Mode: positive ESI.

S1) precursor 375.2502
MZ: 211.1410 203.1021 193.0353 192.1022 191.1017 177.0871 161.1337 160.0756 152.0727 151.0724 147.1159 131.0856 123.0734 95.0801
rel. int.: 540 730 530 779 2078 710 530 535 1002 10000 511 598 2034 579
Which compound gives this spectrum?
Tentative composition C23H35O4+. This scan alone may not settle the call. Much of the strong signal is not assigned to this ion. RT = 424 s

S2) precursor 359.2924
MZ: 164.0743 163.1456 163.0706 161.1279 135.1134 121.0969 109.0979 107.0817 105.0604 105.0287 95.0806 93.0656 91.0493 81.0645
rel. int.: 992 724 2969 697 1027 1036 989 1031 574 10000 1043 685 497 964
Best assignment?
Tentative composition C24H39O2+. Much of the strong signal is not assigned to this ion. RT = 431 s

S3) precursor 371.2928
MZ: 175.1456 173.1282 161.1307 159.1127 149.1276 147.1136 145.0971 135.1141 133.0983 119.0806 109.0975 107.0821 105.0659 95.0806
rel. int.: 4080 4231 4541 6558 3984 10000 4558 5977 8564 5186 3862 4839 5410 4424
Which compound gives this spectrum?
The ion is C25H39O2+. This scan alone may not settle the call. Much of the strong signal is not assigned to this ion. RT = 433 s

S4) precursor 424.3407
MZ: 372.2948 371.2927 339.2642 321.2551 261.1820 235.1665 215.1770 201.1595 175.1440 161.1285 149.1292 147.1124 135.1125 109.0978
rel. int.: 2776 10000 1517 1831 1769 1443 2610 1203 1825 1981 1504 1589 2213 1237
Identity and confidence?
Tentative composition C25H46NO4+. This ion alone may not settle the call. Much of the strong signal is not assigned to this ion. RT = 434 s

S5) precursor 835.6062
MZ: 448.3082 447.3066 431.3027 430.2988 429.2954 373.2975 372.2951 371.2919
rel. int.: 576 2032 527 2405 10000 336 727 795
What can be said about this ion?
Tentative composition C50H84NaO8+. Confidence 0.69. RT = 436 s.
Assigned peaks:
371.2919 = C25H39O2+
447.3066 = C27H43O5+

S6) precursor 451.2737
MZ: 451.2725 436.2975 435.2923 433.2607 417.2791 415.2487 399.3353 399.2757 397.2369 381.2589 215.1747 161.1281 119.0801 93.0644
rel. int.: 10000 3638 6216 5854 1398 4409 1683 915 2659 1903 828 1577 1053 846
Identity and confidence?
Losses from the precursor: H2O to 433.2607, 2 H2O to 415.2487, 3 H2O to 397.2369. RT = 439 s

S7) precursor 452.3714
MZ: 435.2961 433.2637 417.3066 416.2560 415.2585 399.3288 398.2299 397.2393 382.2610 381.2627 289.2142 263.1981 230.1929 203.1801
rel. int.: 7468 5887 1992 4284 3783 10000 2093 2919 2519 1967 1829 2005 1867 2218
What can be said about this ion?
Tentative composition C27H50NO4+. Much of the strong signal is not assigned to this ion. RT = 440 s

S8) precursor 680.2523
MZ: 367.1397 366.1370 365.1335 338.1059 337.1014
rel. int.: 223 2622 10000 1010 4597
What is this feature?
Candidate ion formulas, none certain: C32H42NO15+ (96% of fragment height); C30H43NNaO15+ (100% of fragment height). RT = 442 s

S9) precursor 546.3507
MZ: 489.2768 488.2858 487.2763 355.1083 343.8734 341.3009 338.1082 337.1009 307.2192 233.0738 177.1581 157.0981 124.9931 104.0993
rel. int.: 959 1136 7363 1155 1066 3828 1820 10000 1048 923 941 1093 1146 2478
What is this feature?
Tentative composition C26H54NNaO7P+. Much of the strong signal is not assigned to this ion. RT = 443 s

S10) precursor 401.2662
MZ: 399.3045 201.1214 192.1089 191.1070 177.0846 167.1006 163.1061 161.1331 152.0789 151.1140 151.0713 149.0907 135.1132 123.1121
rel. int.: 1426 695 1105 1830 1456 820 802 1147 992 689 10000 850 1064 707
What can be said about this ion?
Tentative composition C25H37O4+. This scan alone may not settle the call. Much of the strong signal is not assigned to this ion. RT = 444 s

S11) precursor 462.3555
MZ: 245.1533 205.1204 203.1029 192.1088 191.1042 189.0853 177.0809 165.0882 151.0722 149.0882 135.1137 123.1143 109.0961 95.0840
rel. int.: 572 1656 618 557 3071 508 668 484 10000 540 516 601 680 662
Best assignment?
The ion is C28H48NO4+. This scan alone may not settle the call. Much of the strong signal is not assigned to this ion. RT = 446 s

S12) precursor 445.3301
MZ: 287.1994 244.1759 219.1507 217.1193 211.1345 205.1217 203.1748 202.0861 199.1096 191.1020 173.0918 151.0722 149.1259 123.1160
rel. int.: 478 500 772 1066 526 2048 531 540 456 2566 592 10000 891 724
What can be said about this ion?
Tentative composition C28H45O4+. This scan alone may not settle the call. Much of the strong signal is not assigned to this ion. RT = 446 s

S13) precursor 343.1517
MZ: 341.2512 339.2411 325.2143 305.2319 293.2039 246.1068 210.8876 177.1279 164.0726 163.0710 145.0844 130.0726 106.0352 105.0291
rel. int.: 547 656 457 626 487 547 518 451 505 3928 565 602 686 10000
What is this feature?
The ion is C20H23O5+. Much of the strong signal is not assigned to this ion. RT = 452 s

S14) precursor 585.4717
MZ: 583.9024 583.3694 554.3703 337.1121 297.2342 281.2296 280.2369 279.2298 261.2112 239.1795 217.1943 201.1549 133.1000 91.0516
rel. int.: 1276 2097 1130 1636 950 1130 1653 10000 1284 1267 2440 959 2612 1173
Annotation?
Tentative composition C34H65O7+. Confidence 0.52. RT = 461 s.
Assigned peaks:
133.1000 = C10H13+
279.2298 = C18H31O2+

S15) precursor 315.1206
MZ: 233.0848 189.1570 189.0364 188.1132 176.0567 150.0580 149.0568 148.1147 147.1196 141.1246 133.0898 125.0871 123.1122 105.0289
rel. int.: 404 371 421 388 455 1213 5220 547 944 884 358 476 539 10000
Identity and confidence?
The ion is C18H19O5+. Much of the strong signal is not assigned to this ion. RT = 464 s

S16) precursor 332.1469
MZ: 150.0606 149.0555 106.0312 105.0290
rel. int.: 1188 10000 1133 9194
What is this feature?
Tentative composition C18H22NO5+. This ion alone may not settle the call. Much of the strong signal is not assigned to this ion. RT = 465 s

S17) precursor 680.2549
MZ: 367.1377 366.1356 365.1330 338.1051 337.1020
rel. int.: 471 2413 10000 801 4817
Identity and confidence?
Candidate ion formulas, none certain: C32H42NO15+ (100% of fragment height). RT = 474 s

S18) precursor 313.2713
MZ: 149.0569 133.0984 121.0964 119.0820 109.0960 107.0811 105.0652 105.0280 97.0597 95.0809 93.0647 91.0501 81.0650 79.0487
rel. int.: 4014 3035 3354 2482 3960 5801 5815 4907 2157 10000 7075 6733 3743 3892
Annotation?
Tentative composition C19H37O3+. This scan alone may not settle the call. Much of the strong signal is not assigned to this ion. RT = 480 s

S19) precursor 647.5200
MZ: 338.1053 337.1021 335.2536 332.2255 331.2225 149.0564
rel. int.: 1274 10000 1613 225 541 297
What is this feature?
The ion is C38H72NaO6+. RT = 482 s

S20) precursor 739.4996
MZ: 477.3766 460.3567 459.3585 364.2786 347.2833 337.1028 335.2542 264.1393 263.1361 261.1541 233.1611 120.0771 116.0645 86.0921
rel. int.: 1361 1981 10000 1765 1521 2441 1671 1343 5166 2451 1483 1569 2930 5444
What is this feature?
Likely formula C42H66N4O7 ([M+H]+, ion C42H67N4O7+). Class: Carboxylic acids and derivatives. This scan alone may not settle the call. Confidence 0.91. RT = 485 s.
Assigned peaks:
233.1611 = C14H21N2O+
263.1361 = C14H19N2O3+
335.2542 = C21H35O3+
459.3585 = C33H47O+
460.3567 = C25H50NO6+

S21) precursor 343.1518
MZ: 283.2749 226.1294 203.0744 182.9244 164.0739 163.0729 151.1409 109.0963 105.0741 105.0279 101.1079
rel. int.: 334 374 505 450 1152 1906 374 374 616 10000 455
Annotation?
The ion is C20H23O5+. This scan alone may not settle the call. Much of the strong signal is not assigned to this ion. RT = 486 s

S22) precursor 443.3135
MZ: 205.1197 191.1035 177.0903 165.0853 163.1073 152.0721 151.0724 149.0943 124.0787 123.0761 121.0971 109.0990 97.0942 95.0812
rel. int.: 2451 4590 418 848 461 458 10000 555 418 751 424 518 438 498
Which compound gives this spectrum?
Tentative composition C28H43O4+. This scan alone may not settle the call. Much of the strong signal is not assigned to this ion. RT = 492 s

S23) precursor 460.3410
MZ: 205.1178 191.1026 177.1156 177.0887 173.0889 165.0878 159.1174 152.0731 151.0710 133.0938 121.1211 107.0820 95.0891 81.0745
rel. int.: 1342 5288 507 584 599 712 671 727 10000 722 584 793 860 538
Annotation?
The ion is C28H46NO4+. Much of the strong signal is not assigned to this ion. RT = 492 s

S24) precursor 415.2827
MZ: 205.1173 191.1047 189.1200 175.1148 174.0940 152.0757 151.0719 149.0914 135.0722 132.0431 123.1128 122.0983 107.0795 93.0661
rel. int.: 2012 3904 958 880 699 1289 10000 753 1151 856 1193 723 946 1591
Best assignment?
Tentative composition C26H39O4+. Much of the strong signal is not assigned to this ion. RT = 503 s

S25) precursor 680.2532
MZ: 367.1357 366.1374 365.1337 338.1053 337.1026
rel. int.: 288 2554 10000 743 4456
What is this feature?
Candidate ion formulas, none certain: C32H42NO15+ (96% of fragment height). RT = 506 s

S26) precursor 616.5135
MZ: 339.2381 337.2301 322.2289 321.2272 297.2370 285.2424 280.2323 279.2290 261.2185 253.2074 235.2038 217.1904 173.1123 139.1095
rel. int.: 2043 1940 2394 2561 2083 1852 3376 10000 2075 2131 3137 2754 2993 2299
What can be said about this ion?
Tentative composition C35H70NO7+. Confidence 0.79. RT = 512 s.
Assigned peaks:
139.1095 = C9H15O+
235.2038 = C16H27O+
261.2185 = C18H29O+
279.2290 = C18H31O2+
285.2424 = C20H31N+•
297.2370 = C18H33O3+
321.2272 = C19H31NO3+•

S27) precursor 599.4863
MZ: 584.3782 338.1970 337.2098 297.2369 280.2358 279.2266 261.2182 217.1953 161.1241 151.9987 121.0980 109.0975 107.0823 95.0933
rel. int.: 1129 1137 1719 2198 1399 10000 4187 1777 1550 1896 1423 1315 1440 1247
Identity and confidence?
The ion is C35H67O7+. Much of the strong signal is not assigned to this ion. RT = 512 s

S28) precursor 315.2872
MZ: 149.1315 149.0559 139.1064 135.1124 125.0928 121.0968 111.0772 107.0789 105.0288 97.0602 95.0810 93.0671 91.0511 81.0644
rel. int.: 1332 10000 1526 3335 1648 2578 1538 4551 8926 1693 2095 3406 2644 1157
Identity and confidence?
Not annotated. RT = 513 s

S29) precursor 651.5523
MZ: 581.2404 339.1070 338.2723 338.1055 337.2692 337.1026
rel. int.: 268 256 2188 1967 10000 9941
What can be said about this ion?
The ion is C38H76NaO6+. This ion alone may not settle the call. RT = 513 s

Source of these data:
Source: Mus musculus
Instrument: maXis
Preparation in this study: Feces extracted overnight in 70:30 methanol-water, homogenized; C18 HPLC or UPLC with water-acetonitrile 0.1% formic acid gradient; Bruker maXis qTOF, positive-ion data-dependent MS/MS.
Run details: material: feces; strain: C57BL/6NHsd
Project: Letrozole Treated Mice Fecal Metabolome
